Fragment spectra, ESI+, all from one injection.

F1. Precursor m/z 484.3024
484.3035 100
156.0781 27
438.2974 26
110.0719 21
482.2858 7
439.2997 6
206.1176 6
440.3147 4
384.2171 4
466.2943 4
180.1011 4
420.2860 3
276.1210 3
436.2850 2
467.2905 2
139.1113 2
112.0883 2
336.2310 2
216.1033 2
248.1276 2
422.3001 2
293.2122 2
Best ion formula, uncertain: C24H42N3O7+. Eluted at 233 s.
Peak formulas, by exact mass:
- 484.3035 C24H42N3O7+ (precursor)
- 466.2943 C24H40N3O6+ (loss of H2O)
- 440.3147 C23H42N3O5+ (loss of CO2)
- 438.2974 C23H40N3O5+ (loss of CH2O2)
- 436.2850 C23H38N3O5+ (loss of CH4O2)
- 420.2860 C23H38N3O4+ (loss of CH2O2 + H2O)
- 276.1210 C10H18N3O6+
- 216.1033 C13H14NO2+
- 206.1176 C12H16NO2+
- 180.1011 C10H14NO2+
- 156.0781 C6H10N3O2+
- 112.0883 C5H10N3+
- 110.0719 C5H8N3+

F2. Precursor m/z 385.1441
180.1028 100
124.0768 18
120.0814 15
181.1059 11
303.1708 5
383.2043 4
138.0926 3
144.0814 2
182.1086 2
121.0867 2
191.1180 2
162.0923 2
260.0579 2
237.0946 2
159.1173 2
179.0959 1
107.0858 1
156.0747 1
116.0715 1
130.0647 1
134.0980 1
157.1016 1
Candidate ion formulas, none certain: C17H25N2O6S+ (score 0.10, explains 93%). Eluted at 220 s.

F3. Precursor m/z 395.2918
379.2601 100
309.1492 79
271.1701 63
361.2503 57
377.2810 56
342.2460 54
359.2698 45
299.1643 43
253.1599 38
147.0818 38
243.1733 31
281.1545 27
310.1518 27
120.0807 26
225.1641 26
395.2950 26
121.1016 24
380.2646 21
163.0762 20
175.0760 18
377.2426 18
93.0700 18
Best ion formula, uncertain: C22H39N2O4+. This scan alone may not settle the call. Eluted at 238 s.
Peak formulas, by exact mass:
- 395.2950 C22H39N2O4+ (precursor)
- 379.2601 C21H35N2O4+ (loss of CH4)
- 377.2810 C22H37N2O3+ (loss of H2O)
- 361.2503 C21H33N2O3+ (loss of CH6O)
- 359.2698 C22H35N2O2+ (loss of 2 H2O)
- 342.2460 C22H32NO2+ (loss of 2 H2O + NH3)
- 281.1545 C14H21N2O4+
- 243.1733 C12H23N2O3+
- 175.0760 C11H11O2+
- 163.0762 C10H11O2+
- 147.0818 C10H11O+
- 121.1016 C9H13+
- 120.0807 C8H10N+
- 93.0700 C7H9+

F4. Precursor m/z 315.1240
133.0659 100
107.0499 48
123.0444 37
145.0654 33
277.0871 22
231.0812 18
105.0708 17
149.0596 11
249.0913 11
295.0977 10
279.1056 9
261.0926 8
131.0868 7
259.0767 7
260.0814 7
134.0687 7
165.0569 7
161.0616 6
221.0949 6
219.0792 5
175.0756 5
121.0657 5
Ion C18H19O5+, likely [M+H]+ of C18H18O5; structure open. Eluted at 241 s.
Ranked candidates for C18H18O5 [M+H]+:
- 21% 5-Hydroxyenterolactone, O=C1OCC(Cc2cccc(O)c2)C1Cc1cc(O)cc(O)c1
- 10% 4'-Hydroxyenterolactone, O=C1OCC(Cc2ccc(O)c(O)c2)C1Cc1cccc(O)c1
- 8% 4-Hydroxyenterolactone, O=C1OCC(Cc2cccc(O)c2)C1Cc1ccc(O)c(O)c1
- 4% 2-Hydroxyenterolactone, O=C1OCC(Cc2cccc(O)c2)C1Cc1cccc(O)c1O
- 4% 6-Hydroxyenterolactone, O=C1OCC(Cc2cccc(O)c2)C1Cc1cc(O)ccc1O
- 53% not listed
Peak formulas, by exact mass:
- 279.1056 C18H15O3+ (loss of 2 H2O)
- 261.0926 C18H13O2+ (loss of 3 H2O)
- 249.0913 C17H13O2+ (loss of CH6O3)
- 231.0812 C17H11O+ (loss of CH8O4)
- 221.0949 C16H13O+ (loss of C2H6O4)
- 219.0792 C16H11O+ (loss of C2H8O4)
- 175.0756 C11H11O2+
- 165.0569 C9H9O3+
- 161.0616 C10H9O2+
- 149.0596 C9H9O2+
- 145.0654 C10H9O+
- 133.0659 C9H9O+
- 131.0868 C10H11+
- 123.0444 C7H7O2+
- 121.0657 C8H9O+
- 107.0499 C7H7O+
- 105.0708 C8H9+

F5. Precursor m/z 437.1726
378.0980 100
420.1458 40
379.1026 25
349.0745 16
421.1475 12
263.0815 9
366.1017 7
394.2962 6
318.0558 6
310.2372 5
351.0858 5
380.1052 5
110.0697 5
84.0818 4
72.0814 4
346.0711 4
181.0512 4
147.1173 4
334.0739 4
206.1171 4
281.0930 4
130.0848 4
Candidate ion formulas, none certain: C16H29N4O8S+ (score 0.27, explains 83%); C22H27ClN4NaO2+ (score 0.15, explains 84%). Losses from the precursor: NH3 to 420.1458, C3H9N to 378.0980. Eluted at 235 s.

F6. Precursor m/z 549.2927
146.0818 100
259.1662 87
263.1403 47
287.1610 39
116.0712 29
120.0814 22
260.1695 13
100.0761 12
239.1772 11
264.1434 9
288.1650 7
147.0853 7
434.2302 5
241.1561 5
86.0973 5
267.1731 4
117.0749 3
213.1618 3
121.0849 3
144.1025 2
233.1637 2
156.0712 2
Best ion formula, uncertain: C27H41N4O8+. Eluted at 221 s.
Peak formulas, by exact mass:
- 434.2302 C22H32N3O6+
- 263.1403 C14H19N2O3+
- 259.1662 C12H23N2O4+
- 241.1561 C12H21N2O3+
- 239.1772 C13H23N2O2+
- 146.0818 C6H12NO3+
- 120.0814 C8H10N+
- 116.0712 C5H10NO2+
- 100.0761 C5H10NO+
- 86.0973 C5H12N+

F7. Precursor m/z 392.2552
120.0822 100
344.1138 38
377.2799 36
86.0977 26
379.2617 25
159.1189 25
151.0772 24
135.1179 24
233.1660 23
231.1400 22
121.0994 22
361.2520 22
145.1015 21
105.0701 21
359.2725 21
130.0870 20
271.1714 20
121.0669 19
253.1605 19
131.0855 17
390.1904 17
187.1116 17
Tentatively Leu-Leu-Phe, CC(C)CC(N)C(=O)NC(CC(C)C)C(=O)NC(Cc1ccccc1)C(=O)O or a related isomer (C21H33N3O4, [M+H]+). This scan alone may not settle the call. Eluted at 235 s.
Ranked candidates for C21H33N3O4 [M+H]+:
- 9% Leu-Phe-Leu, CC(C)CC(N)C(=O)NC(Cc1ccccc1)C(=O)NC(CC(C)C)C(=O)O
- 5% Leu-Leu-Phe, CC(C)CC(N)C(=O)NC(CC(C)C)C(=O)NC(Cc1ccccc1)C(=O)O
- 3% Leu-Phe-Ile, CCC(C)C(NC(=O)C(Cc1ccccc1)NC(=O)C(N)CC(C)C)C(=O)O
- 83% not listed
Peak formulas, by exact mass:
- 271.1714 C18H23O2+
- 253.1605 C18H21O+
- 233.1660 C14H21N2O+
- 231.1400 C15H19O2+
- 159.1189 C12H15+
- 151.0772 C9H11O2+
- 145.1015 C11H13+
- 135.1179 C10H15+
- 131.0855 C10H11+
- 130.0870 C6H12NO2+
- 121.0994 C4H13N2O2+
- 121.0669 C8H9O+
- 120.0822 C8H10N+
- 105.0701 C8H9+
- 86.0977 C5H12N+

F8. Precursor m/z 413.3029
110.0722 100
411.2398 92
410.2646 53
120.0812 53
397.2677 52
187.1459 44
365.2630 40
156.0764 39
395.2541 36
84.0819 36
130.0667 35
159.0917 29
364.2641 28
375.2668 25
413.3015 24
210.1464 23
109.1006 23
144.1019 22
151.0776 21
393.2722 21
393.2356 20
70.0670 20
Small ions: 84.0819 C5H10N+, 70.0670 C4H8N+. Eluted at 228 s.

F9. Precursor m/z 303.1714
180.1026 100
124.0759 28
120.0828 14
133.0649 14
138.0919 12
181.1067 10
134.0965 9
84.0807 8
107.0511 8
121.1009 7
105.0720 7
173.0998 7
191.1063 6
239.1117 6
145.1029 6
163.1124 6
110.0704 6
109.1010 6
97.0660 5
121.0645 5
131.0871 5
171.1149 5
Ion C17H23N2O3+, likely [M+H]+ of C17H22N2O3; structure open. This scan alone may not settle the call. Eluted at 221 s.
Peak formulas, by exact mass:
- 191.1063 C12H15O2+
- 180.1026 C10H14NO2+
- 171.1149 C8H15N2O2+
- 163.1124 C11H15O+
- 145.1029 C11H13+
- 138.0919 C8H12NO+
- 134.0965 C9H12N+
- 133.0649 C9H9O+
- 131.0871 C10H11+
- 124.0759 C7H10NO+
- 121.1009 C9H13+
- 121.0645 C8H9O+
- 120.0828 C8H10N+
- 109.1010 C8H13+
- 107.0511 C7H7O+
- 105.0720 C8H9+
- 97.0660 C6H9O+
- 84.0807 C5H10N+

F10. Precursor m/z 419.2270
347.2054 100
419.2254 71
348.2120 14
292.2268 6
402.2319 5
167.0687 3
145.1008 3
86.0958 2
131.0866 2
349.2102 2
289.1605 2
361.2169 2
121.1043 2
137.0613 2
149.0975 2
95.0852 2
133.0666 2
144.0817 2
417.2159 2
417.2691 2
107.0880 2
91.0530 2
Ion C18H36NaO9+, likely [M+Na]+ of C18H36O9; structure open. Class: Carboxylic acids and derivatives. Eluted at 236 s.
Ranked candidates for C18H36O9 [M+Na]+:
- 6% CCCOCCOCCOCCOCCOCCOCCOCCC(=O)O
- 4% O=C(O)CCOCCCOCCCOCCCOCCCOCC(O)CO (in silico)
- 4% CC(C)OCCOCCOCCOCCOCCOCCOCCC(=O)O
- 3% COCCOCCOCCOCCOCCCOCCCOCCC(=O)O (in silico)
- 83% not listed

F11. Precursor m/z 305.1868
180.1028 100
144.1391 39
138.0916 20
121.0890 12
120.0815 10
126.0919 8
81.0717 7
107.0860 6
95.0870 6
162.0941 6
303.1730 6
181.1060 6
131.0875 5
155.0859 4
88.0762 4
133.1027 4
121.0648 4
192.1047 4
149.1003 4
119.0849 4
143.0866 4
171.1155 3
Best ion formula, uncertain: C17H25N2O3+. This scan alone may not settle the call. Eluted at 225 s.
Peak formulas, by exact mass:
- 192.1047 C11H14NO2+
- 180.1028 C10H14NO2+
- 162.0941 C10H12NO+
- 155.0859 C12H11+
- 144.1391 C8H18NO+
- 138.0916 C8H12NO+
- 133.1027 C10H13+
- 131.0875 C10H11+
- 126.0919 C7H12NO+
- 121.0648 C8H9O+
- 120.0815 C8H10N+
- 107.0860 C8H11+
- 95.0870 C7H11+
- 88.0762 C4H10NO+
- 81.0717 C6H9+

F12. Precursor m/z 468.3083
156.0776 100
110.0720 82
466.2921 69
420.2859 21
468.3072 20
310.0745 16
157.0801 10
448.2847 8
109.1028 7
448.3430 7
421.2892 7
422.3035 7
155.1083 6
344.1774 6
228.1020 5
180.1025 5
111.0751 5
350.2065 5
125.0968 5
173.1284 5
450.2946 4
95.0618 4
Best ion formula, uncertain: C24H42N3O6+. Eluted at 239 s.
Peak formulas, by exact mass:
- 468.3072 C24H42N3O6+ (precursor)
- 450.2946 C24H40N3O5+ (loss of H2O)
- 422.3035 C23H40N3O4+ (loss of CH2O2)
- 420.2859 C23H38N3O4+ (loss of CH4O2)
- 350.2065 C18H28N3O4+
- 228.1020 C14H14NO2+
- 180.1025 C10H14NO2+
- 173.1284 C8H17N2O2+
- 156.0776 C6H10N3O2+
- 155.1083 C9H15O2+
- 125.0968 C8H13O+
- 110.0720 C5H8N3+
- 109.1028 C8H13+
- 95.0618 C5H7N2+

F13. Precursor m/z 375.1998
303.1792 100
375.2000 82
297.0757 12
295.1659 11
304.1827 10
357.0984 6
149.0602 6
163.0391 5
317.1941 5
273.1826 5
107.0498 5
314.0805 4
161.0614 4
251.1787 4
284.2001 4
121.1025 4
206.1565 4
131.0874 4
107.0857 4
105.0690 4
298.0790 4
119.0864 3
Ion C16H32NaO8+, likely [M+Na]+ of C16H32O8; structure open. This scan alone may not settle the call. Eluted at 229 s.
Ranked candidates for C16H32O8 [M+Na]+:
- 7% CCCOCCOCCOCCOCCOCCOCCC(=O)O
- 6% CC(C)OCCOCCOCCOCCOCCOCCC(=O)O
- 87% not listed
Peak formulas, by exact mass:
- 375.2000 C16H32NaO8+ (precursor)
- 161.0614 C10H9O2+
- 149.0602 C9H9O2+
- 121.1025 C9H13+
- 107.0498 C7H7O+

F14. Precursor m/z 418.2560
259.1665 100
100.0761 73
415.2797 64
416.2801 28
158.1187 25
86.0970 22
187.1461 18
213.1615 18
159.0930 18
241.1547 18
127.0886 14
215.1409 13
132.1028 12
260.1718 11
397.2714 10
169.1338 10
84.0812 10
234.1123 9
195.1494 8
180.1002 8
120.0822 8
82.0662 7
Best ion formula, uncertain: C22H33N4O4+. The selected precursor is its M+1 isotope peak. Eluted at 227 s.

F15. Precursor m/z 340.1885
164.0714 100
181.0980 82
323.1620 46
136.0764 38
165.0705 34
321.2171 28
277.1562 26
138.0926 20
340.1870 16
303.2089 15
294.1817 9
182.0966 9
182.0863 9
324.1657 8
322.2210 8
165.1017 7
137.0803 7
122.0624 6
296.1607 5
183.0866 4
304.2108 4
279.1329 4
Best ion formula, uncertain: C16H26N3O5+. This scan alone may not settle the call. Eluted at 229 s.
Peak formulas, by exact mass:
- 340.1870 C16H26N3O5+ (precursor)
- 323.1620 C16H23N2O5+ (loss of NH3)
- 296.1607 C14H22N3O4+ (loss of C2H4O)
- 294.1817 C15H24N3O3+ (loss of CH2O2)
- 277.1562 C15H21N2O3+ (loss of CH5NO2)
- 182.0966 C13H12N+
- 181.0980 C9H13N2O2+
- 165.1017 C9H13N2O+
- 165.0705 C13H9+
- 164.0714 C9H10NO2+
- 138.0926 C8H12NO+
- 136.0764 C8H10NO+
- 122.0624 C7H8NO+

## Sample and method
Organism or sample type: Mus musculus
Mass spectrometer: maXis
Preparation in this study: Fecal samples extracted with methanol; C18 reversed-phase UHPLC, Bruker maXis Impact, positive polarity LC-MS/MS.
Material: feces
Extract: methanol
Method: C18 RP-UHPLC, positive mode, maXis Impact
Study: SEED Mouse Fecal
Keywords: mouse, fecal, SEED
Accession: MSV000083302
